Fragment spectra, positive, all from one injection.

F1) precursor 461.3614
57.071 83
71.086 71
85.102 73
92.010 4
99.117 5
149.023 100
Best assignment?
[M+H]+ of C29H48O4; a weak lead is CC(C)CCCCCCCCOC(=O)c1ccccc1C(=O)OCCCCCCCC(C)C or something close to it. Class: Benzene and substituted derivatives. Observed at 3288 s.
Structure candidates for C29H48O4 [M+H]+, most likely first: CC(C)CCCCCCCCOC(=O)c1ccccc1C(=O)OCCCCCCCC(C)C, p=0.16; 1-O-decyl 2-O-undecyl benzene-1,2-dicarboxylate, CCCCCCCCCCCOC(=O)c1ccccc1C(=O)OCCCCCCCCCC, p=0.08; CC(C)CCCCCCCCCCOC(=O)c1ccccc1C(=O)OCCCCCC(C)C, p=0.05; 1-O-decyl 2-O-(9-methyldecyl) benzene-1,2-dicarboxylate, CCCCCCCCCCOC(=O)c1ccccc1C(=O)OCCCCCCCCC(C)C, p=0.04; 2-O-(8-methylnonyl) 1-O-undecyl benzene-1,2-dicarboxylate, CCCCCCCCCCCOC(=O)c1ccccc1C(=O)OCCCCCCCC(C)C, p=0.03; other, p=0.64
Fragment ions: 149.023 = C8H5O3+; 99.117 = C7H15+; 85.102 = C6H13+; 71.086 = C5H11+; 57.071 = C4H9+

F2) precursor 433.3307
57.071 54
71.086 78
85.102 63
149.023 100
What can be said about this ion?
Likely formula C27H44O4 ([M+H]+, ion C27H45O4+). Class: Benzene and substituted derivatives. Observed at 3265 s.
Structure candidates for C27H44O4 [M+H]+, most likely first: CC(C)CCCCCCCOC(=O)c1ccccc1C(=O)OCCCCCCC(C)C, p=0.14; 2-O-decyl 1-O-nonyl benzene-1,2-dicarboxylate, CCCCCCCCCCOC(=O)c1ccccc1C(=O)OCCCCCCCCC, p=0.09; other, p=0.77
Fragment ions: 149.023 = C8H5O3+; 85.102 = C6H13+; 71.086 = C5H11+; 57.071 = C4H9+

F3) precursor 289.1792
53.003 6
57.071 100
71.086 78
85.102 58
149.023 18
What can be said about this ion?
Ion formula probably C18H25O3+. Another ion of the same compound would help confirm this. Observed at 3284 s.
Fragment ions: 149.023 = C8H5O3+; 85.102 = C6H13+; 71.086 = C5H11+; 57.071 = C4H9+; 53.003 = C3HO+

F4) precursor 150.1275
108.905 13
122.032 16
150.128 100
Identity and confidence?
Ion formula probably C10H16N+. A better scan would help confirm this. Observed at 3231 s.

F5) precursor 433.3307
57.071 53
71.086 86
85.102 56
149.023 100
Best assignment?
Likely formula C27H44O4 ([M+H]+, ion C27H45O4+). Class: Benzene and substituted derivatives. Observed at 3287 s.
Structure candidates for C27H44O4 [M+H]+, most likely first: CC(C)CCCCCCCOC(=O)c1ccccc1C(=O)OCCCCCCC(C)C, p=0.14; 2-O-decyl 1-O-nonyl benzene-1,2-dicarboxylate, CCCCCCCCCCOC(=O)c1ccccc1C(=O)OCCCCCCCCC, p=0.09; other, p=0.77
Fragment ions: 149.023 = C8H5O3+; 85.102 = C6H13+; 71.086 = C5H11+; 57.071 = C4H9+

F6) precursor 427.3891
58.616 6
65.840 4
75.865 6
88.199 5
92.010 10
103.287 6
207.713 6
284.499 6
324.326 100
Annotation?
Ion formula probably C25H51N2O3+. A better scan would help confirm this. Observed at 3219 s.

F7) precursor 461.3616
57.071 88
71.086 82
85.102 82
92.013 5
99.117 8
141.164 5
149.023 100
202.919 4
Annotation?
[M+H]+ of C29H48O4; a weak lead is CC(C)CCCCCCCCOC(=O)c1ccccc1C(=O)OCCCCCCCC(C)C or something close to it. Class: Benzene and substituted derivatives. Observed at 3231 s.
Structure candidates for C29H48O4 [M+H]+, most likely first: CC(C)CCCCCCCCOC(=O)c1ccccc1C(=O)OCCCCCCCC(C)C, p=0.16; 1-O-decyl 2-O-undecyl benzene-1,2-dicarboxylate, CCCCCCCCCCCOC(=O)c1ccccc1C(=O)OCCCCCCCCCC, p=0.08; CC(C)CCCCCCCCCCOC(=O)c1ccccc1C(=O)OCCCCCC(C)C, p=0.05; 1-O-decyl 2-O-(9-methyldecyl) benzene-1,2-dicarboxylate, CCCCCCCCCCOC(=O)c1ccccc1C(=O)OCCCCCCCCC(C)C, p=0.04; 2-O-(8-methylnonyl) 1-O-undecyl benzene-1,2-dicarboxylate, CCCCCCCCCCCOC(=O)c1ccccc1C(=O)OCCCCCCCC(C)C, p=0.03; other, p=0.64
Fragment ions: 149.023 = C8H5O3+; 141.164 = C10H21+; 99.117 = C7H15+; 85.102 = C6H13+; 71.086 = C5H11+; 57.071 = C4H9+

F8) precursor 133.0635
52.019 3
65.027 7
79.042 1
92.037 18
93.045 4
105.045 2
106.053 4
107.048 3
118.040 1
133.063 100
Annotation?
Mass differences fit HCN to 106.053. Small ions: 118.040 C6H4N3+, 105.045 C6H5N2+, 93.045 C5H5N2+. Observed at 3291 s.

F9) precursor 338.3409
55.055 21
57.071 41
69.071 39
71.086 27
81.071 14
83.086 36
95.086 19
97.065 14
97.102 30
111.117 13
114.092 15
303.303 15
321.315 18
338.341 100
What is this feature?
Tentatively the lipid FA 22:1 amide (C22H43NO, [M+H]+). Observed at 3247 s.
Fragment ions: 338.341 = C22H44NO+ precursor; 114.092 = C6H12NO+; 111.117 = C8H15+; 97.102 = C7H13+; 97.065 = C6H9O+; 95.086 = C7H11+; 83.086 = C6H11+; 81.071 = C6H9+; 71.086 = C5H11+; 69.071 = C5H9+; 57.071 = C4H9+; 55.055 = C4H7+

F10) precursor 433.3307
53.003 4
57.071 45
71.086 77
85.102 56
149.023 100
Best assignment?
Likely formula C27H44O4 ([M+H]+, ion C27H45O4+). Class: Benzene and substituted derivatives. Observed at 3243 s.
Structure candidates for C27H44O4 [M+H]+, most likely first: CC(C)CCCCCCCOC(=O)c1ccccc1C(=O)OCCCCCCC(C)C, p=0.14; 2-O-decyl 1-O-nonyl benzene-1,2-dicarboxylate, CCCCCCCCCCOC(=O)c1ccccc1C(=O)OCCCCCCCCC, p=0.09; other, p=0.77
Fragment ions: 149.023 = C8H5O3+; 85.102 = C6H13+; 71.086 = C5H11+; 57.071 = C4H9+; 53.003 = C3HO+

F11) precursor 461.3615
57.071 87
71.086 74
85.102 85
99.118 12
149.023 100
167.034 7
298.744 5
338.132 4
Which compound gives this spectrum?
[M+H]+ of C29H48O4; a weak lead is CC(C)CCCCCCCCOC(=O)c1ccccc1C(=O)OCCCCCCCC(C)C or something close to it. Class: Benzene and substituted derivatives. Observed at 3265 s.
Structure candidates for C29H48O4 [M+H]+, most likely first: CC(C)CCCCCCCCOC(=O)c1ccccc1C(=O)OCCCCCCCC(C)C, p=0.16; 1-O-decyl 2-O-undecyl benzene-1,2-dicarboxylate, CCCCCCCCCCCOC(=O)c1ccccc1C(=O)OCCCCCCCCCC, p=0.08; CC(C)CCCCCCCCCCOC(=O)c1ccccc1C(=O)OCCCCCC(C)C, p=0.05; 1-O-decyl 2-O-(9-methyldecyl) benzene-1,2-dicarboxylate, CCCCCCCCCCOC(=O)c1ccccc1C(=O)OCCCCCCCCC(C)C, p=0.04; 2-O-(8-methylnonyl) 1-O-undecyl benzene-1,2-dicarboxylate, CCCCCCCCCCCOC(=O)c1ccccc1C(=O)OCCCCCCCC(C)C, p=0.03; other, p=0.64
Fragment ions: 167.034 = C8H7O4+; 149.023 = C8H5O3+; 99.118 = C7H15+; 85.102 = C6H13+; 71.086 = C5H11+; 57.071 = C4H9+

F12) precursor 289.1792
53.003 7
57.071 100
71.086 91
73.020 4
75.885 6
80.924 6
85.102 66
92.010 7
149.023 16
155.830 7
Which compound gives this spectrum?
Ion formula probably C18H25O3+. Another ion of the same compound would help confirm this. Observed at 3240 s.
Fragment ions: 149.023 = C8H5O3+; 85.102 = C6H13+; 71.086 = C5H11+; 57.071 = C4H9+; 53.003 = C3HO+

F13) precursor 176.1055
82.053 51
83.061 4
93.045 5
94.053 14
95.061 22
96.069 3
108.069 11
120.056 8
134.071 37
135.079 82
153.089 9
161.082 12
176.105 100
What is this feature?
Small ions: 134.071 C7H8N3+, 120.056 C6H6N3+. Observed at 3290 s.

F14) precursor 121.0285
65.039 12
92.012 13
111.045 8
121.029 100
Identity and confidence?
Ion formula probably C7H5O2+. A better scan would help confirm this. Observed at 3242 s.

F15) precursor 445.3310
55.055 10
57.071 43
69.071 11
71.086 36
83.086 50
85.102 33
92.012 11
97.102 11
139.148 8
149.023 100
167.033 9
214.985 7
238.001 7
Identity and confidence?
Likely formula C28H44O4 ([M+H]+, ion C28H45O4+). Observed at 3223 s.
Fragment ions: 149.023 = C8H5O3+; 139.148 = C10H19+; 97.102 = C7H13+; 85.102 = C6H13+; 83.086 = C6H11+; 71.086 = C5H11+; 69.071 = C5H9+; 57.071 = C4H9+; 55.055 = C4H7+

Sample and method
Mass spectrometer: Q Exactive
Study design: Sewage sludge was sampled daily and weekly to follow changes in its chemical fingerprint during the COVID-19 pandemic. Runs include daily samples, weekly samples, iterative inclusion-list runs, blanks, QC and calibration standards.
Sample: material: sewage sludge; method: iterative inclusion list acquisition
Data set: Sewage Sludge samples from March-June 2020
